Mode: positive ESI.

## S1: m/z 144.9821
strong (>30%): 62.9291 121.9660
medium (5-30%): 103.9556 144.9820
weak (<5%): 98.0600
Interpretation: Reads as inorganic or metal-containing ion. (p = 0.80). Retention 1592 s. Collision energy 25.

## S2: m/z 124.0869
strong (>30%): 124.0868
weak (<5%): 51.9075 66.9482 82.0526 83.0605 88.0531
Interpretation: Composition C6H10N3+; not identified further. Retention 1592 s. Collision energy 25.

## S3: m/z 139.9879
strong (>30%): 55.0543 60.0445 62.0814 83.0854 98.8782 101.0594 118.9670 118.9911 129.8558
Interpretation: Reads as inorganic or metal-containing ion. A better scan would help confirm this. (p = 0.78). Retention 1593 s. Collision energy 25.

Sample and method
Organism: Homo sapiens
Instrument: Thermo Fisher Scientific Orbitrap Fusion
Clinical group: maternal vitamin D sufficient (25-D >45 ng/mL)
Material: infant stool
Extract: methanol
Sample metadata: chromatography: Reversed phase; Phenomenex Luna C18 (100 mm x 1 mm, 3-micron, 100 angstrom Pore); sample source: Infant Stool MS Ionization; vitamin d status: High
Data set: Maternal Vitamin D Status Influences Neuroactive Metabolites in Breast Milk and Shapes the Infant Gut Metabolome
